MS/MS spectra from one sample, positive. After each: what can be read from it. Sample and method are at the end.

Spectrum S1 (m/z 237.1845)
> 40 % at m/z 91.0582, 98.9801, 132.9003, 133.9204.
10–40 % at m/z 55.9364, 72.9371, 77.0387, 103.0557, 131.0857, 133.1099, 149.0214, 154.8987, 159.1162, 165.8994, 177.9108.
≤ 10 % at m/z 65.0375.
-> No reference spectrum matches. Formula: undetermined. By mass alone: 77.0387 C6H5+. RT = 23.3 min

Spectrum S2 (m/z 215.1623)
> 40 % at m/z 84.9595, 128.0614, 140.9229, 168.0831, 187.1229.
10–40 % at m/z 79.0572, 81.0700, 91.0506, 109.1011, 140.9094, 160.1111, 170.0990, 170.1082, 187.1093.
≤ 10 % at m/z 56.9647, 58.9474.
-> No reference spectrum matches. Formula: undetermined. By mass alone: 109.1011 C8H13+, 81.0700 C6H9+. RT = 23.3 min

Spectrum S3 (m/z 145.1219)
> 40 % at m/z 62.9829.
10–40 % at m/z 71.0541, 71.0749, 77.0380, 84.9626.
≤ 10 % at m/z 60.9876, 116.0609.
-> C8H17O2+; most likely C8H16O2 as [M+H]+. No structure assigned. Some main peaks are unassigned, so the spectrum may be mixed. RT = 23.3 min

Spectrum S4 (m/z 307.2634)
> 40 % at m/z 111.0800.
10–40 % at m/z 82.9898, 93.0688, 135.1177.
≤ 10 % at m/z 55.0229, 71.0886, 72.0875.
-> Ion formula probably C20H35O2+. Confidence 0.74. RT = 23.4 min.
Assigned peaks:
- 135.1177 C10H15+
- 111.0800 C7H11O+

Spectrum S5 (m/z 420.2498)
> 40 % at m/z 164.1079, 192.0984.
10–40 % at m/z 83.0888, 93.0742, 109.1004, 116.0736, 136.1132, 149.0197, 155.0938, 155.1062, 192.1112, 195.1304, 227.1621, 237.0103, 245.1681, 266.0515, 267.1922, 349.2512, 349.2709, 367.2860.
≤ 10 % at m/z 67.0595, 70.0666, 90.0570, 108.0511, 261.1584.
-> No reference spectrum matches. Formula: undetermined. By mass alone: 164.1079 C10H14NO+, 136.1132 C9H14N+. RT = 23.4 min

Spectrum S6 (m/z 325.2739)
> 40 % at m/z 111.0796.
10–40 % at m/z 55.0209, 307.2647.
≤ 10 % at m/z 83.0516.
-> Ion formula probably C20H37O3+. Confidence 0.84. RT = 23.4 min.
Assigned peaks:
- 307.2647 C20H35O2+ (H2O lost)
- 111.0796 C7H11O+

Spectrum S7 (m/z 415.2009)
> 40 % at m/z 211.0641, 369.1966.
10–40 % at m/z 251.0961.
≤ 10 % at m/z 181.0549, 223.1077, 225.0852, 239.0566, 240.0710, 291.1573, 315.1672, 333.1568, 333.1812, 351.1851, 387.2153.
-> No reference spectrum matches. Tentative formulas, best first: C18H31N4O5S+ (91% of fragment height). Losses from the precursor: CH2O2 to 369.1966. RT = 23.4 min

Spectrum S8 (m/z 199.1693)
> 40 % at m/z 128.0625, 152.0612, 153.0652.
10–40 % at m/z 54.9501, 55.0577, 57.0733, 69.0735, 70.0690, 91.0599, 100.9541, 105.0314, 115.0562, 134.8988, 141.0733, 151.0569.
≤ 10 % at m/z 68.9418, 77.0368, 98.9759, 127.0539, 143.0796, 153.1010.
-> Ion formula probably C12H23O2+. Some main peaks are unassigned, so the spectrum may be mixed. RT = 23.4 min

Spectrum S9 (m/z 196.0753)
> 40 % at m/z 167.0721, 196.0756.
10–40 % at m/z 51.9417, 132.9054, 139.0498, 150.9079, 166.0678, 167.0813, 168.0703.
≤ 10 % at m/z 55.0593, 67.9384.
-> Composition C13H10NO+; not identified further. RT = 23.4 min

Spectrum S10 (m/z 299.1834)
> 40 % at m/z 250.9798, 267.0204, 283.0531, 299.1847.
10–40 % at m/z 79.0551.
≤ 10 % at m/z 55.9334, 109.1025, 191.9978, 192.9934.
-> Ion formula probably C14H28NaO5+. Another ion of the same compound would help confirm this. Some main peaks are unassigned, so the spectrum may be mixed. RT = 23.5 min

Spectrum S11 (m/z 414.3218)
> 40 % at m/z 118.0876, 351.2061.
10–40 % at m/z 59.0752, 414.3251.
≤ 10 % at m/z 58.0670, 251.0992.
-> Ion formula probably C23H44NO5+. This scan alone may not settle the call. Confidence 0.70. RT = 23.5 min.
Assigned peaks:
- 414.3251 precursor
- 118.0876 C5H12NO2+

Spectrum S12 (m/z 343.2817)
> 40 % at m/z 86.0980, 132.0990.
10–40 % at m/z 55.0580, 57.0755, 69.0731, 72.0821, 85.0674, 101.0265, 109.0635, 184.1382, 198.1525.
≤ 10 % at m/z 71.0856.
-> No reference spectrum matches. Formula: undetermined. By mass alone: 72.0821 C4H10N+, 71.0856 C5H11+. RT = 23.5 min

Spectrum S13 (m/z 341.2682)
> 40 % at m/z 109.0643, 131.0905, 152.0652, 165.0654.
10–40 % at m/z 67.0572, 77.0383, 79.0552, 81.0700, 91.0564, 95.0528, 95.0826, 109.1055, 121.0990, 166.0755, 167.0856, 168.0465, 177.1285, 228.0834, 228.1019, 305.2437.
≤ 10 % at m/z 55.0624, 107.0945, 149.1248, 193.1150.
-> Ion formula probably C20H37O4+. Some main peaks are unassigned, so the spectrum may be mixed. RT = 23.5 min

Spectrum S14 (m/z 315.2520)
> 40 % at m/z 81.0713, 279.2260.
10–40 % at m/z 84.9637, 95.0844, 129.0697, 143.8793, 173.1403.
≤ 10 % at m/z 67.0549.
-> Ion formula probably C18H35O4+. This scan alone may not settle the call. RT = 23.5 min

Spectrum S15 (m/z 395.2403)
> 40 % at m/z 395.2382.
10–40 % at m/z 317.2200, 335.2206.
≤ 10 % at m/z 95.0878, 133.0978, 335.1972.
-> Ion formula probably C20H36NaO6+. Confidence 0.88. RT = 23.6 min.
Assigned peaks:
- 395.2382 precursor
- 335.2206 C18H32NaO4+ (C2H4O2 lost)

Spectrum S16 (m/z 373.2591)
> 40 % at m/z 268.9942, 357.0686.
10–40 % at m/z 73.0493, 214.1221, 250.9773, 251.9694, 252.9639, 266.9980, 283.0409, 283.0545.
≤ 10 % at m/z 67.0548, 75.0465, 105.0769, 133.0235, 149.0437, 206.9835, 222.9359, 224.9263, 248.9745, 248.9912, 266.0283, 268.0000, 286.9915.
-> Ion formula probably C20H37O6+. Another ion of the same compound would help confirm this. Some main peaks are unassigned, so the spectrum may be mixed. RT = 23.6 min

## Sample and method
Source given for the study: vinegar
Mass spectrometer: Agilent 5977B,  TripleTOF5600
Material: commercial vinegar
Dataset: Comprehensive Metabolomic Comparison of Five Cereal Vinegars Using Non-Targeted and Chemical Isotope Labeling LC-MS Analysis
Tags: GC-MS, LC-MS
Accession: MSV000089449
